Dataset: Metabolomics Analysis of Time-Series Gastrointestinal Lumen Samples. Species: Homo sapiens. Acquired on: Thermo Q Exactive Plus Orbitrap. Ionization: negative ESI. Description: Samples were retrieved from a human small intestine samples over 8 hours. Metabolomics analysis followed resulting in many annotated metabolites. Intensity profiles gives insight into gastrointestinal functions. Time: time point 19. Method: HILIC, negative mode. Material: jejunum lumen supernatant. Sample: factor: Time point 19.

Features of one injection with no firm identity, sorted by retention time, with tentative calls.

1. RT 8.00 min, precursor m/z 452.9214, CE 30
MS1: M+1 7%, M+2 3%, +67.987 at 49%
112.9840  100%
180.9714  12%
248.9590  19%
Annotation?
Likely inorganic or metal-containing ion. Confidence 0.80.

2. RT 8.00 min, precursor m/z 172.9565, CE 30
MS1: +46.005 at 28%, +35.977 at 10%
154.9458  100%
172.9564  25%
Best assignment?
Likely inorganic or metal-containing ion. A better scan would help confirm this. Confidence 0.78.

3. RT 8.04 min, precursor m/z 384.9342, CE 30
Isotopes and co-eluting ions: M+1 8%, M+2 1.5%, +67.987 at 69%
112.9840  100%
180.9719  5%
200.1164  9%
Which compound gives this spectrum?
Likely salt cluster ion: C6O6F9Na2-. Confidence 0.96.

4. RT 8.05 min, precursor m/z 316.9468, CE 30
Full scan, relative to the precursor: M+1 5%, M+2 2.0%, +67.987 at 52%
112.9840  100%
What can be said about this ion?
Likely inorganic or metal-containing ion. Confidence 0.65.

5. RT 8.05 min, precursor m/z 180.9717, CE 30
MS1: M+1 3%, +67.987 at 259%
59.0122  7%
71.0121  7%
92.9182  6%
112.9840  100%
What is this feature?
Formula candidates: C3H5N2O3S2- (78% of fragment height).

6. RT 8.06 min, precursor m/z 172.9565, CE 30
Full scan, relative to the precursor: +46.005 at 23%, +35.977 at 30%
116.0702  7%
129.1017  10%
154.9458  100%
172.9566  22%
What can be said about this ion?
Likely inorganic or metal-containing ion. A better scan would help confirm this. Confidence 0.78.

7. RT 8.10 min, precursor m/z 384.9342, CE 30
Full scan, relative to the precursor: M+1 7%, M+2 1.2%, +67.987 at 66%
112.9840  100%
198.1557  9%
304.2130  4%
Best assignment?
Likely salt cluster ion: C6O6F9Na2-. Confidence 0.96.

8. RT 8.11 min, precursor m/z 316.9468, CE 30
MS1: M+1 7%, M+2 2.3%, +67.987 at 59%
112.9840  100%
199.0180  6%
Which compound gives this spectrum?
Likely salt cluster ion: C5HO6F6Na2-. Confidence 0.87.

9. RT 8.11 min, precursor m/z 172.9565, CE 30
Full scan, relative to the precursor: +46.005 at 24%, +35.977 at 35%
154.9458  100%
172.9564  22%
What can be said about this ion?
Likely inorganic or metal-containing ion. A better scan would help confirm this. Confidence 0.78.

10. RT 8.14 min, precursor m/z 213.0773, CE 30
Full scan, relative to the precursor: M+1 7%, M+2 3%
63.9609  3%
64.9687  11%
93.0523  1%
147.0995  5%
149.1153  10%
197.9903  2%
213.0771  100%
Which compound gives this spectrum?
Formula candidates: C7H17O5S- (80% of fragment height).

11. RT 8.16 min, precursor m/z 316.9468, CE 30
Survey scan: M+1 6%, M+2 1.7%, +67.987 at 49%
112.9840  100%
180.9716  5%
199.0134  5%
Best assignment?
Likely salt cluster ion: C5H5O10Na4-. Confidence 0.87.

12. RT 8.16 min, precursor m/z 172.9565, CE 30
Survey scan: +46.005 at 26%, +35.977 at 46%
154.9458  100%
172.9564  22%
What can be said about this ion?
Likely inorganic or metal-containing ion. A better scan would help confirm this. Confidence 0.78.

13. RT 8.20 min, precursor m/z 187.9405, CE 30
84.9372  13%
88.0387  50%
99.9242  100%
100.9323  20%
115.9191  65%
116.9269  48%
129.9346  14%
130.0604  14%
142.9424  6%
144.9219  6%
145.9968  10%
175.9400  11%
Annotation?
Likely inorganic or metal-containing ion. Confidence 0.80.

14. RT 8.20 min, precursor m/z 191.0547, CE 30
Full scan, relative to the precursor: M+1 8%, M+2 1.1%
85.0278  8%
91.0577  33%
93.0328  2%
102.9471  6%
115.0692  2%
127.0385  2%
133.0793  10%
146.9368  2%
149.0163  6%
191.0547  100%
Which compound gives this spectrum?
Ion formula probably C7H11O6-.

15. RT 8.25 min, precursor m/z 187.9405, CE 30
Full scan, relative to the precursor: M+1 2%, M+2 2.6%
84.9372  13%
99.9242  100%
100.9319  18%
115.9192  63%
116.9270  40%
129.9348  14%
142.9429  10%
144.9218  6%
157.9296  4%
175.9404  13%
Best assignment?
Likely inorganic or metal-containing ion. Confidence 0.80.

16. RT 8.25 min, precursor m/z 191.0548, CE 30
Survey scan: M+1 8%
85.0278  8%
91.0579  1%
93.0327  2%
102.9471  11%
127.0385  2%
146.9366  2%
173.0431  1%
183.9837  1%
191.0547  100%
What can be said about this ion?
The ion is C7H11O6-.

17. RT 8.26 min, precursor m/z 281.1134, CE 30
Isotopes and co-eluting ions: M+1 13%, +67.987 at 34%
85.0392  12% (C3H5N2O- (C10H12O4 lost))
91.8747  9%
107.0489  20% (C7H7O- (C6H10N2O4 lost))
160.8090  9%
237.0869  100% (C11H13N2O4- (C2H4O lost))
281.1144  12% (C13H17N2O5- precursor)
Best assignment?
[M-H]- of C13H18N2O5; probably tyrosylthreonine, CC(O)C(NC(=O)C(N)Cc1ccc(O)cc1)C(=O)O or a near isomer. Likely class: Carboxylic acids and derivatives. A better scan would help confirm this. Confidence 0.73.
Possible structures for C13H18N2O5 [M-H]- (probability): tyrosylthreonine, CC(O)C(NC(=O)C(N)Cc1ccc(O)cc1)C(=O)O, p=0.73; something else, p=0.27

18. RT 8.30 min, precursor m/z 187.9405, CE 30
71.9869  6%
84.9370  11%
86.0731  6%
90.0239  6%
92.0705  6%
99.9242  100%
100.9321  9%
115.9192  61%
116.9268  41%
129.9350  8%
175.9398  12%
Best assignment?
Likely inorganic or metal-containing ion. Confidence 0.80.

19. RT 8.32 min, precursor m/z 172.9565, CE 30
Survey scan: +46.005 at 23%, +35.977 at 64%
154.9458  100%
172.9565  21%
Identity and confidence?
Likely inorganic or metal-containing ion. A better scan would help confirm this. Confidence 0.78.

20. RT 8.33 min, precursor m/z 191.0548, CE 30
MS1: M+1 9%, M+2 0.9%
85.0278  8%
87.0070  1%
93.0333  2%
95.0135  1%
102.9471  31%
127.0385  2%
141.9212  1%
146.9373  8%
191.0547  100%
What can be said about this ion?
The ion is C7H11O6-.

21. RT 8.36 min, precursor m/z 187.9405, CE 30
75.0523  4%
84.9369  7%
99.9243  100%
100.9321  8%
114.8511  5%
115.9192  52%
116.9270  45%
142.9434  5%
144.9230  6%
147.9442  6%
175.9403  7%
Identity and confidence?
Likely inorganic or metal-containing ion. Confidence 0.80.

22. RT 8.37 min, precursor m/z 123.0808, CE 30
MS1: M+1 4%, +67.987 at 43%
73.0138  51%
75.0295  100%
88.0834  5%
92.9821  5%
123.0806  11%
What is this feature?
Ion formula probably C8H11O-. Much of the strong signal is not assigned to this ion.

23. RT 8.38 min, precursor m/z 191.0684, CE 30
73.0138  13%
75.0295  13%
102.9472  11%
123.0807  100% (C8H11O- (CHNaO2 lost))
Which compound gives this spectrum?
Ion formula probably C9H12NaO3-. This ion alone may not settle the call. Confidence 0.72. The spectrum may be mixed.

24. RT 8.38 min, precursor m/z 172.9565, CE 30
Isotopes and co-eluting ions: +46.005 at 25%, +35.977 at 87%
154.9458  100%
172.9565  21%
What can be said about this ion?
Likely inorganic or metal-containing ion. A better scan would help confirm this. Confidence 0.78.

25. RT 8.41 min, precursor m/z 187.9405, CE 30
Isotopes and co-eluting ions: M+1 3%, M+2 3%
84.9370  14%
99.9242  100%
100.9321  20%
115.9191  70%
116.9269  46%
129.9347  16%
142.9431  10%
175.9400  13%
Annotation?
Likely inorganic or metal-containing ion. Confidence 0.80.
